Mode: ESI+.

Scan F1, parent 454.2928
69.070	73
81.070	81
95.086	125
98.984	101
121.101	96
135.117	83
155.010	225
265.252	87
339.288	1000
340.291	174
Composition C21H45NO7P+; not identified further. RT = 14.3 min

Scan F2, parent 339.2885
55.055	124 C4H7+
67.055	133 C5H7+
69.070	149 C5H9+
81.070	380 C6H9+
83.086	151 C6H11+
95.086	422 C7H11+
121.101	180 C9H13+
141.959	124
149.023	1000
322.248	327
Composition C21H39O3+; not identified further. Likely class: Fatty Acyls. (p = 1.00). RT = 14.4 min.
Possible structures for C21H38O3 [M+H]+ (probability): 0.30 Glycidyl oleate, CCCCCCCCC=CCCCCCCCC(=O)OCC1CO1; 0.70 other

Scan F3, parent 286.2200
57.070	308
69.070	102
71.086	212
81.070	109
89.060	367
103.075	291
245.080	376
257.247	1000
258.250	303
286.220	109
Ion formula probably C12H32NO6+. This ion alone may not settle the call. Much of the strong signal is not assigned to this ion. RT = 13.8 min

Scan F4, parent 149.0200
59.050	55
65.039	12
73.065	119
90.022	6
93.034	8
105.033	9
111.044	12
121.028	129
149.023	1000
Composition C8H5O3+; not identified further. RT = 12.2 min

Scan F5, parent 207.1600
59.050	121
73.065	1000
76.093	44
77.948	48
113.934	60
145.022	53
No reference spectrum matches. Formula: undetermined. Small ions: 73.065 C4H9O+, 59.050 C3H7O+. RT = 12.9 min

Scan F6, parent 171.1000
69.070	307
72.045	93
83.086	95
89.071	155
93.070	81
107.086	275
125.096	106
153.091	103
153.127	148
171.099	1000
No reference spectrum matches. Formula: undetermined. Losses from the precursor: H2O to 153.091, CH2O2 to 125.096. Small ions: 107.086 C8H11+, 83.086 C6H11+. RT = 13.9 min

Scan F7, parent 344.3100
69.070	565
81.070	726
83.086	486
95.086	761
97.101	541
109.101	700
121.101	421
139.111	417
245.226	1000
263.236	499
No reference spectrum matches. Formula: undetermined. Small ions: 121.101 C9H13+, 109.101 C8H13+, 97.101 C7H13+, 95.086 C7H11+, 83.086 C6H11+, 81.070 C6H9+, 69.070 C5H9+. RT = 11.9 min

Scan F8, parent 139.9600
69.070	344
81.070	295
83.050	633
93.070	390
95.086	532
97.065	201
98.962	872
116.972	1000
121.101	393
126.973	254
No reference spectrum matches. Formula: undetermined. RT = 15.0 min

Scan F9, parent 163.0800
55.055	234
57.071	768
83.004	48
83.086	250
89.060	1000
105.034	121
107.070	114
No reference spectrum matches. Formula: undetermined. Small ions: 89.060 C4H9O2+, 83.086 C6H11+, 57.071 C4H9+, 55.055 C4H7+. Possible markers: 89.060 (polyethylene glycol unit). RT = 12.0 min

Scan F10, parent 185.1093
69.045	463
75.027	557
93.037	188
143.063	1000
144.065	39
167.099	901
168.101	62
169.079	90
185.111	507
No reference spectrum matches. Formula: undetermined. Losses from the precursor: H2O to 167.099, C3H6 to 143.063. Small ions: 69.045 C3H5N2+. RT = 13.8 min

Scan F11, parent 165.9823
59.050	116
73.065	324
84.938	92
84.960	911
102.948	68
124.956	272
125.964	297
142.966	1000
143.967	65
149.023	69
Reads as inorganic or metal-containing ion. (p = 0.80). RT = 14.2 min

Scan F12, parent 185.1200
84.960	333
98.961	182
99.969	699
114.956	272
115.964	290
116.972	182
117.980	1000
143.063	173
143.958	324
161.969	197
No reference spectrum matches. Formula: undetermined. RT = 15.0 min

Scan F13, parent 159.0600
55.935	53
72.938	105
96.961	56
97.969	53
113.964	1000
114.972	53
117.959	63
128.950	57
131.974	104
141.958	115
Reads as inorganic or metal-containing ion. (p = 0.80). RT = 15.0 min

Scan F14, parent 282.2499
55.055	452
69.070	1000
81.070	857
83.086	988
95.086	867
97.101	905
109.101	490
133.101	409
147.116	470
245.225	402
Composition C18H33O2+; not identified further. The selected precursor is its M+1 isotope peak. (p = 0.95). RT = 10.8 min

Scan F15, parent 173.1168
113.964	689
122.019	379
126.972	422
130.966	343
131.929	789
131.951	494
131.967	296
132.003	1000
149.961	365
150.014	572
Likely formula C9H16O3 ([M+H]+, ion C9H17O3+). Much of the strong signal is not assigned to this ion. RT = 14.6 min

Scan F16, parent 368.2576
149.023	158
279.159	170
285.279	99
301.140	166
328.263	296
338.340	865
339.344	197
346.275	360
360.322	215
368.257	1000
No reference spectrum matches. Formula: undetermined. RT = 13.6 min

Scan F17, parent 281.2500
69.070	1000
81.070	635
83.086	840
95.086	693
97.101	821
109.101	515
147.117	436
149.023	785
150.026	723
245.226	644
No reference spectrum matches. Formula: undetermined. Small ions: 81.070 C6H9+, 69.070 C5H9+. RT = 10.8 min

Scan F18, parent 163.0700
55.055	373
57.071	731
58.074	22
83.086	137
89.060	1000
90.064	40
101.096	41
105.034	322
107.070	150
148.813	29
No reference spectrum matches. Candidate ion formulas, none certain: C5H11N2O4+ (score 0.37, explains 60%). Small ions: 107.070 C4H11O3+, 89.060 C4H9O2+. Possible markers: 89.060 (polyethylene glycol unit). RT = 14.0 min

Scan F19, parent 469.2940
50.903	57
95.086	190 C7H11+
109.101	189 C8H13+
187.111	1000 C13H15O+
269.190	90 C19H25O+
315.195	484 C20H27O3+
455.748	96
Ion formula probably C29H41O5+. (p = 0.66). RT = 10.9 min

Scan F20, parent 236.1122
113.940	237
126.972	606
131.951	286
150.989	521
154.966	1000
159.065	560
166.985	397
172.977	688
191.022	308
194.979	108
Likely formula C9H14O6 ([M+NH4]+, ion C9H18NO6+). Much of the strong signal is not assigned to this ion. RT = 14.2 min

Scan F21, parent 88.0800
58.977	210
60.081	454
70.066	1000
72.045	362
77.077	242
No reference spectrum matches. Formula: undetermined. RT = 13.2 min

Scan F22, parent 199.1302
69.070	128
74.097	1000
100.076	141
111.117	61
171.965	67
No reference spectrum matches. Formula: undetermined. RT = 12.7 min

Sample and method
The study covers: Bacteria, Fungi
Mass spectrometer: Q Exactive Plus
Sample: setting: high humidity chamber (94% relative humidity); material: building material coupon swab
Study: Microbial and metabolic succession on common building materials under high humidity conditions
